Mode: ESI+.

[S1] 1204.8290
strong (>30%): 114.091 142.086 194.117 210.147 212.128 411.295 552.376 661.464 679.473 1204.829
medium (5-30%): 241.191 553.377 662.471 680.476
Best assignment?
Tentatively cyclosporin A metabolite M13, CC=CCC(C)C(O)C1C(=O)NC(CC)C(=O)N(C)CC(=O)NC(CC(C)C)C(=O)NC(C(C)C)C(=O)N(C)C(CC(C)C)C(=O)NC(C)C(=O)NC(C)C(=O)N(C)C(CC(C)(C)O)C(=O)N(C)C(CC(C)C)C(=O)N(C)C(C(C)C)C(=O)N1C or a related isomer (C61H109N11O13, [M+H]+). Estimated probability 0.50. Retention time: 8.5 min.
Assigned peaks: m/z 114.091 C6H12NO+ | m/z 142.086 C7H12NO2+ | m/z 1204.829 C61H110N11O13+ precursor
Possible structures for C61H109N11O13 [M+H]+ (probability): CC=CCC(C)C(O)C1C(=O)NC(CC)C(=O)N(C)CC(=O)N(C)C(C(C)CC)C(=O)NC(C(C)C)C(=O)N(C)C(CC(C)C)C(=O)NC(C)C(=O)NC(C)C(=O)NC(CC(C)(C)O)C(=O)N(C)C(CC(C)C)C(=O)N(C)C(C(C)C)C(=O)N1C (0.16) | CC=CCC(C)C(O)C1C(=O)NC(CC)C(=O)N(C)CC(=O)N(C)C(CC(C)C)C(=O)NC(C(C)O)C(=O)N(C)C(CC(C)C)C(=O)NC(C)C(=O)NC(C)C(=O)N(C)C(CC(C)C)C(=O)N(C)C(CC(C)C)C(=O)N(C)C(C(C)C)C(=O)N1C (0.06) | CC=CCC(C)C(O)C1C(=O)NC(CC)C(=O)NCC(=O)N(C)C(CC(C)C)C(=O)NC(C(C)C)C(=O)N(C)C(CC(C)C)C(=O)NC(C)C(=O)NC(CO)C(=O)N(C)C(CC(C)C)C(=O)N(C)C(CC(C)C)C(=O)N(C)C(C(C)C)C(=O)N1C (0.05) | cyclosporin A metabolite M13, CC=CCC(C)C(O)C1C(=O)NC(CC)C(=O)N(C)CC(=O)NC(CC(C)C)C(=O)NC(C(C)C)C(=O)N(C)C(CC(C)C)C(=O)NC(C)C(=O)NC(C)C(=O)N(C)C(CC(C)(C)O)C(=O)N(C)C(CC(C)C)C(=O)N(C)C(C(C)C)C(=O)N1C (0.05) | CC=CCC(C)C(O)C1C(=O)NC(CC)C(=O)N(C)CC(=O)N(C)C(CC(C)C)C(=O)NC(C(C)C)C(=O)N(C)C(CC(C)C)C(=O)NC(C)C(=O)NC(C)C(=O)N(C)C(CC(C)C)C(=O)N(C)C(CC(C)C)C(=O)N(C)C(C(C)O)C(=O)N1C (0.03) | other (0.65)

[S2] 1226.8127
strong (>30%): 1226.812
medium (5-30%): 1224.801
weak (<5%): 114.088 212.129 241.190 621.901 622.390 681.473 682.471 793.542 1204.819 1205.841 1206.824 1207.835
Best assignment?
Tentative composition C61H109N11NaO13+. Another ion of the same compound would help confirm this. Retention time: 8.5 min.

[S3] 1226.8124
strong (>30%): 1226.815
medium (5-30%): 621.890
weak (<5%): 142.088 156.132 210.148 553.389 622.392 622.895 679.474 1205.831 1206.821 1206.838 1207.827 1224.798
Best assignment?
Tentative composition C61H109N11NaO13+. Another ion of the same compound would help confirm this. Retention time: 8.5 min.

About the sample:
The study covers: Homo sapiens, Rattus norvegicus
Acquired on: maXis
Preparation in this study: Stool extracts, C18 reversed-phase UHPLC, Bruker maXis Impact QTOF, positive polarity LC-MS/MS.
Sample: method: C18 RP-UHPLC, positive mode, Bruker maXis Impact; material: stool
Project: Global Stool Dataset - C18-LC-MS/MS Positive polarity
